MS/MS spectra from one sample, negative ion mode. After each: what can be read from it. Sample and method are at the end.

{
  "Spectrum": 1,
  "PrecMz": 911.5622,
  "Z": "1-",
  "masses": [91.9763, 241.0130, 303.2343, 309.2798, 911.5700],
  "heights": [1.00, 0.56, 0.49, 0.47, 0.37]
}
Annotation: A weak lead: PI 40:5, C49H85O13P, [M-H]-. Elutes at 583 s. CE 27.5.
Annotated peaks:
- 303.2343 C20H31O2-
- 309.2798 C20H37O2-
- 911.5700 C49H84O13P- (precursor)

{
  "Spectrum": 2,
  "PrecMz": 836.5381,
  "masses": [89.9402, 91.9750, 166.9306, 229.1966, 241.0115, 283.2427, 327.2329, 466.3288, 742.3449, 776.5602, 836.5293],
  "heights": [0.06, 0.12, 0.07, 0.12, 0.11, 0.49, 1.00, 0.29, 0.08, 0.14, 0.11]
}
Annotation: A weak lead: PS 40:6, C46H78NO10P, [M-H]-. What was isolated is the M+2 isotope of that ion. The spectrum may be mixed. Elutes at 571 s. CE 27.5.

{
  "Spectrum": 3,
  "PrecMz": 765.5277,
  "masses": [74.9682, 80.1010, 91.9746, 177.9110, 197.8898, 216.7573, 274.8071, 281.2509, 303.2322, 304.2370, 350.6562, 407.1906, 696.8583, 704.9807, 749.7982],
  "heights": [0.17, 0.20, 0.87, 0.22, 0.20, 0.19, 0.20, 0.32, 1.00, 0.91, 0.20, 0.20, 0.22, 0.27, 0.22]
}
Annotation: The ion is C43H75NO8P-. What was isolated is the M+1 isotope of that ion. Elutes at 555 s. CE 27.5.

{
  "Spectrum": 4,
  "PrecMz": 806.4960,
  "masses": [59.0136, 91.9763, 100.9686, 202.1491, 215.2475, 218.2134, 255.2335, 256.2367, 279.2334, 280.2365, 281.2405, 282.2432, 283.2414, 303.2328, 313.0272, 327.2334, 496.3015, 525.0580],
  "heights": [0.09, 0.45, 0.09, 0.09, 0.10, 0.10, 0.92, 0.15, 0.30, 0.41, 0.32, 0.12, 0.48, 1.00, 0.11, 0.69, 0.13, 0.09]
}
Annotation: A weak lead: PE 36:4, C41H74NO8P, [M-H+HCOONa]-. Another ion of the same compound would help confirm this. The spectrum may be mixed. Elutes at 562 s. CE 27.5.
Annotated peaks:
- 59.0136 C2H3O2-
- 218.2134 C12H28NO2-
- 255.2335 C16H31O2-

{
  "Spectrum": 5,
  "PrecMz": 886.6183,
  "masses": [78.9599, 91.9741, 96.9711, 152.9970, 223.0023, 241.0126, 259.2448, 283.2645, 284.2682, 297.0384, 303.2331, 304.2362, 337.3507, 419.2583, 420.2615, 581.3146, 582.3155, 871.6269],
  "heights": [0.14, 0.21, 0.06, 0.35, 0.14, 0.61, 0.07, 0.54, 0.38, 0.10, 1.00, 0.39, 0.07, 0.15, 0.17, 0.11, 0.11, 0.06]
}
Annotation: Best ion formula, uncertain: C48H89NO11P-. The spectrum may be mixed. Elutes at 571 s. CE 27.5.
Annotated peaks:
- 78.9599 O3P-
- 96.9711 H2O4P-
- 152.9970 C3H6O5P-
- 223.0023 C6H8O7P-
- 241.0126 C6H10O8P-
- 259.2448 C19H31-
- 283.2645 C18H35O2-
- 297.0384 C9H14O9P-
- 303.2331 C20H31O2-
- 337.3507 C23H45O-
- 420.2615 C20H38NO8-
- 581.3146 C27H50O11P-

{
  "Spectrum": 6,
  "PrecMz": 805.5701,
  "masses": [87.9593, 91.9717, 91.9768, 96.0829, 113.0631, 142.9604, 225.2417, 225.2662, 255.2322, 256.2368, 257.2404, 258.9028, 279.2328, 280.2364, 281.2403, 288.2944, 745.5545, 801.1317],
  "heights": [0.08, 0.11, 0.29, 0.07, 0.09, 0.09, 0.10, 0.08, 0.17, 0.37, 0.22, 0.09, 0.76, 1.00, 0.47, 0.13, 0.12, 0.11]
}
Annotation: Neutral losses: C2H4O2 to 745.5545. Small ions: 96.0829 C6H10N-. No confident formula. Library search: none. Elutes at 571 s. CE 27.5.

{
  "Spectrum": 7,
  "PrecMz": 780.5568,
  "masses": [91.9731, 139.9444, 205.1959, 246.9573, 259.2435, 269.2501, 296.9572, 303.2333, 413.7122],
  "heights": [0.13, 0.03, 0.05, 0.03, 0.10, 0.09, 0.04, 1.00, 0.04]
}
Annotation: Likely formula C44H80NO8P ([M-H]-, ion C44H79NO8P-). The spectrum may be mixed. Elutes at 575 s. CE 27.5.
Annotated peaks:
- 205.1959 C15H25-
- 259.2435 C19H31-
- 269.2501 C17H33O2-
- 303.2333 C20H31O2-
Candidates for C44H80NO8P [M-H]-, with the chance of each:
- 12% CCCCCC=CCC=CCC=CCC=CCCCC(=O)OC(COC(=O)CCCCCCCCCCCCCCCC)COP(=O)(O)OCCN(C)C (in silico)
- 4% CCCCCC=CCC=CCC=CCC=CCCCC(=O)OCC(COP(=O)(O)OCCN(C)C)OC(=O)CCCCCCCCCCCCCCCC (in silico)
- 84% other

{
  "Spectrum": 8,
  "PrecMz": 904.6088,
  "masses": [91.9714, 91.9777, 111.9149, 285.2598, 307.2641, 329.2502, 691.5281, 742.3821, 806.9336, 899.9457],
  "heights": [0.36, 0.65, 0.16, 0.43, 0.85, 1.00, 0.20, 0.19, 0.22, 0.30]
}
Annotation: Likely formula C50H86NO8P ([M+HCOO]-, ion C51H87NO10P-). This scan alone may not settle the call. Elutes at 608 s. CE 27.5.
Annotated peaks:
- 285.2598 C21H33-
- 307.2641 C20H35O2-
- 329.2502 C22H33O2-

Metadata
Organism: Mus musculus
Mass spectrometer: Thermo Q Exactive Orbitrap
Treatment: dimethyl fumarate
Material: blood plasma
Medium: high-fat diet
Sample: chromatography: Reversed phase; Thermo Acclaim C30 (150 x 2.1mm,3um)
Data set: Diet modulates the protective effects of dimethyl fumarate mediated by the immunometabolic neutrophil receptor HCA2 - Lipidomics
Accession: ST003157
